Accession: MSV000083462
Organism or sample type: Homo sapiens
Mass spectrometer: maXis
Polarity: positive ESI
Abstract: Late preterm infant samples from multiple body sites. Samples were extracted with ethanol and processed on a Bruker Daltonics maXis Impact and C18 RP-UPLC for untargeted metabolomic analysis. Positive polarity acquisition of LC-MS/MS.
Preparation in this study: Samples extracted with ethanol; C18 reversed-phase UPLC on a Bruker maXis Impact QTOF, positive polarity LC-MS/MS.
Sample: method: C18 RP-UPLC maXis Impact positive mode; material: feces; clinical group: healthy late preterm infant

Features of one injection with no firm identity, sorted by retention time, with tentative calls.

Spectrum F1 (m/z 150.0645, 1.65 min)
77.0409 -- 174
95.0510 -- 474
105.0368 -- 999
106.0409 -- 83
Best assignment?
Tentative composition C7H8N3O+. A better scan would help confirm this. Some main peaks are unassigned, so the spectrum may be mixed.

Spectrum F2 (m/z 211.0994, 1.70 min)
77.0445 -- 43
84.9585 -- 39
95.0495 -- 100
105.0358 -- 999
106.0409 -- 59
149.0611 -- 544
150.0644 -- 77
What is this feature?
Tentative composition C11H15O4+. A better scan would help confirm this. Some main peaks are unassigned, so the spectrum may be mixed.

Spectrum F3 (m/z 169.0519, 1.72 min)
68.9992 -- 106
81.0364 -- 29
84.9599 -- 96
102.9733 -- 24
109.0316 -- 25
111.0092 -- 999 C5H3O3+
111.0476 -- 58
112.0134 -- 88
124.0193 -- 67
126.0330 -- 357
141.0560 -- 229 C7H9O3+
142.0636 -- 43
Which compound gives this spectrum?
Tentatively 2,6-Dimethoxyquinone, COC1=CC(=O)C=C(OC)C1=O (C8H8O4, [M+H]+). Likely class: Organooxygen compounds. A better scan would help confirm this.
Structure candidates for C8H8O4 [M+H]+, most likely first: 0.56 2,6-Dimethoxyquinone, COC1=CC(=O)C=C(OC)C1=O; 0.12 2,5-Dimethoxy-1,4-benzoquinone, COC1=CC(=O)C(OC)=CC1=O; 0.05 4,5-dimethoxycyclohexa-3,5-diene-1,2-dione, COC1=CC(=O)C(=O)C=C1OC; 0.03 3,5-dimethoxycyclohexa-3,5-diene-1,2-dione, COC1=CC(=O)C(=O)C(OC)=C1; 0.24 not listed

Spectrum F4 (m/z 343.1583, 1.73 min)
95.0495 -- 52 C6H7O+
105.0352 -- 999 C7H5O+
106.0386 -- 55
163.0776 -- 873 C10H11O2+
164.0820 -- 133
165.0868 -- 30
181.0527 -- 124
215.0274 -- 45
285.0748 -- 31
What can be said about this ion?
Tentatively Di(propylene glycol) dibenzoate, CC(COCC(C)OC(=O)c1ccccc1)OC(=O)c1ccccc1 (C20H22O5, [M+H]+). Likely class: Benzene and substituted derivatives.
Structure candidates for C20H22O5 [M+H]+, most likely first: 0.60 Di(propylene glycol) dibenzoate, CC(COCC(C)OC(=O)c1ccccc1)OC(=O)c1ccccc1; 0.11 2-(2-benzoyloxypropoxy)propyl benzoate, CC(COC(=O)c1ccccc1)OCC(C)OC(=O)c1ccccc1; 0.10 3-(3-benzoyloxypropoxy)propyl benzoate, O=C(OCCCOCCCOC(=O)c1ccccc1)c1ccccc1; 0.09 2-(1-benzoyloxypropan-2-yloxy)propyl benzoate, CC(COC(=O)c1ccccc1)OC(C)COC(=O)c1ccccc1; 0.10 not listed

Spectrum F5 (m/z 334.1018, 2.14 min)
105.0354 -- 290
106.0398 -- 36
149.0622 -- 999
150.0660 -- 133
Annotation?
Formula candidates: C16H17FN3O2S+ (100% of fragment height); C20H17NO2P+ (96% of fragment height).

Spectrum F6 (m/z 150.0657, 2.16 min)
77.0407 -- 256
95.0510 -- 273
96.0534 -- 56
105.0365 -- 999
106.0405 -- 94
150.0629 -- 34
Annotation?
Likely formula C7H7N3O ([M+H]+, ion C7H8N3O+). Some main peaks are unassigned, so the spectrum may be mixed.

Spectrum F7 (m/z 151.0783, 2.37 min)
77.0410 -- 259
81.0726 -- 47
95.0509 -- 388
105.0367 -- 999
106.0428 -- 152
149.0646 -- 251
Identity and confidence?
Mass differences fit C2H6O to 105.0367. Small ions: 95.0509 C6H7O+.

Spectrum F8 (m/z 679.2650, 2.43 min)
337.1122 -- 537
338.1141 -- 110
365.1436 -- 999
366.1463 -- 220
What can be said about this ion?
Formula candidates: C33H43O15+ (100% of fragment height).

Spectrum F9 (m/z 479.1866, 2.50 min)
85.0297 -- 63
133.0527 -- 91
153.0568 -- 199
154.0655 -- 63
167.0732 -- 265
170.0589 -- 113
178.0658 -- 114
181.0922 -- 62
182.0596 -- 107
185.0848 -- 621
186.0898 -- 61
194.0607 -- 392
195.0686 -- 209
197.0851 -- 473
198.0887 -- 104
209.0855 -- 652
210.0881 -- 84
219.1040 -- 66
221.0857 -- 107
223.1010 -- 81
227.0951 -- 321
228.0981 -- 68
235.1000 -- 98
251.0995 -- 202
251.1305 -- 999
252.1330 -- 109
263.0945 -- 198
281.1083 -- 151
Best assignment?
Small ions: 85.0297 C4H5O2+. Formula candidates: C19H31N2O12+ (100% of fragment height).

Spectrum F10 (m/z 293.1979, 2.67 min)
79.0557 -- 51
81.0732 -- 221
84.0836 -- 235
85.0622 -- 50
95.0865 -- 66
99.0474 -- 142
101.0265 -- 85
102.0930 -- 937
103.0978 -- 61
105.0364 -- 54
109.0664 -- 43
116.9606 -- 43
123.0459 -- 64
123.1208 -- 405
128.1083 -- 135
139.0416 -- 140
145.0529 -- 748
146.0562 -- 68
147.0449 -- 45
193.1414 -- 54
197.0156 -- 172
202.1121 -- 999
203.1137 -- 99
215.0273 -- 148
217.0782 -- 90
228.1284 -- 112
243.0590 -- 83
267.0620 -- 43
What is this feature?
Small ions: 95.0865 C7H11+, 79.0557 C6H7+.

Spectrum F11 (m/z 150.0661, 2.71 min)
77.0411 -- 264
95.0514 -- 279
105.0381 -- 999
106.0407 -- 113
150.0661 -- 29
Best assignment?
Likely formula C7H7N3O ([M+H]+, ion C7H8N3O+). Some main peaks are unassigned, so the spectrum may be mixed.

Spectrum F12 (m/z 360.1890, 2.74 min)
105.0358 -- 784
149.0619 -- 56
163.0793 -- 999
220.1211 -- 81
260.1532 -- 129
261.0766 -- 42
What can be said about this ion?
Tentative composition C19H26N3O4+. A better scan would help confirm this. Some main peaks are unassigned, so the spectrum may be mixed.

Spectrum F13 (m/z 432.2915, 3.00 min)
87.0467 -- 86
89.0619 -- 870
90.0616 -- 59
103.0424 -- 94
105.0391 -- 128
119.0849 -- 45 C9H11+
133.0894 -- 999
134.0912 -- 79
149.0638 -- 80
151.0455 -- 53
167.0760 -- 48
177.1163 -- 375
178.1204 -- 107
207.1081 -- 53
213.0504 -- 78
221.1427 -- 104
225.1154 -- 109
231.0595 -- 265
233.0774 -- 48
245.0747 -- 63
249.0720 -- 349
250.0783 -- 50
251.0987 -- 57
261.1138 -- 76 C15H17O4+
275.0874 -- 93
285.0794 -- 58
291.1233 -- 49
415.2675 -- 85
Identity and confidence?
Tentative composition C24H38N3O4+. A better scan would help confirm this.

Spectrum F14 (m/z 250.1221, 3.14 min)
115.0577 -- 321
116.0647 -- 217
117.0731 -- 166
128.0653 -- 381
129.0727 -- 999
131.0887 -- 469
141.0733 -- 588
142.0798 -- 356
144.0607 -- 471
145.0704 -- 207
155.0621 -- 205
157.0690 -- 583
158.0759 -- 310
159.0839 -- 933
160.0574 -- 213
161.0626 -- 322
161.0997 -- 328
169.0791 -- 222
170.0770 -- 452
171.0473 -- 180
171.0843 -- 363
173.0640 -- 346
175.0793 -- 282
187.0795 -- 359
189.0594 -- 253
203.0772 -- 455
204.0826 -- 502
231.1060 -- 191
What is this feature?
Formula candidates: C9H20N3O3S+ (95% of fragment height).

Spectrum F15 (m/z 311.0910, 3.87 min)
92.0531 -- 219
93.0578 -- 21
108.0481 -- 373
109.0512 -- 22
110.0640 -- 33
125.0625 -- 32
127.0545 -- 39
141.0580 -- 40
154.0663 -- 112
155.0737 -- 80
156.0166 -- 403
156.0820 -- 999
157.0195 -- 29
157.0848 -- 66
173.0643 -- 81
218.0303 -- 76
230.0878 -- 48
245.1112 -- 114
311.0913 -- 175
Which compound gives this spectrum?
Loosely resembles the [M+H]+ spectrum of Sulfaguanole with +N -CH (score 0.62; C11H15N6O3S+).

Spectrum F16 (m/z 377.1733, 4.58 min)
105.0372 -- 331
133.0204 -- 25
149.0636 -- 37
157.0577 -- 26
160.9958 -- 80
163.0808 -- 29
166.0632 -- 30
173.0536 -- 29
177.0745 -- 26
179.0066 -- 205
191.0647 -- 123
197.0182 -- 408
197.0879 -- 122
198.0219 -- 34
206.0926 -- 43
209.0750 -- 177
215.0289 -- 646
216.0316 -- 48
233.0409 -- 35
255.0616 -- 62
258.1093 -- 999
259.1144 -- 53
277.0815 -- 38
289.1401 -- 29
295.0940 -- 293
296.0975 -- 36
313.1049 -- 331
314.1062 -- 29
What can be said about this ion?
Tentative composition C19H30KO5+. This ion alone may not settle the call. Some main peaks are unassigned, so the spectrum may be mixed.

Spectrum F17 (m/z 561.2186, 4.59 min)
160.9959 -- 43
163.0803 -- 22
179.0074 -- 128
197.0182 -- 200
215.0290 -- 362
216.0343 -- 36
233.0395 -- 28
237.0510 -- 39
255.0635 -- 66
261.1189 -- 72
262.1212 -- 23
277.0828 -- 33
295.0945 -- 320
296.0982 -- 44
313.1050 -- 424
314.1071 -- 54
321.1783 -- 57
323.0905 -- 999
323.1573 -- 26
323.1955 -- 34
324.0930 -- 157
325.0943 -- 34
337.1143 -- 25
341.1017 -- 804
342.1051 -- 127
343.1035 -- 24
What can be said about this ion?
Formula candidates: C26H33N4O10+ (100% of fragment height).

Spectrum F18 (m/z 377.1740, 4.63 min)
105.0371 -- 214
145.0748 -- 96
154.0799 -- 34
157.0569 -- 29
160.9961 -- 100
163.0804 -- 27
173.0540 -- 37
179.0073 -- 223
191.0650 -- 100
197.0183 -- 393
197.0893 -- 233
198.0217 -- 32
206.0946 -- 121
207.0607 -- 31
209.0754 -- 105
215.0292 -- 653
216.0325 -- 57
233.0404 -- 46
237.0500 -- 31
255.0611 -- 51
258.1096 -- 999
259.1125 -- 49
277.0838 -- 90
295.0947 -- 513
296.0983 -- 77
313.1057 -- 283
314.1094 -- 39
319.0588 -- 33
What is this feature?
Formula candidates: C16H29N2O6S+ (88% of fragment height).

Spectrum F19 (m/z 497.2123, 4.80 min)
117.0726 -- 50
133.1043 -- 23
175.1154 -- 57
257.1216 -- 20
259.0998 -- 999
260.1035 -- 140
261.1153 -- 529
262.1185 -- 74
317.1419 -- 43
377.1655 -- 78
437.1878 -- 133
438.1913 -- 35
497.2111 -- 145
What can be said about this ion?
Mass differences fit C2H4O2 to 437.1878. Formula candidates: C27H33N2O5S+ (98% of fragment height).
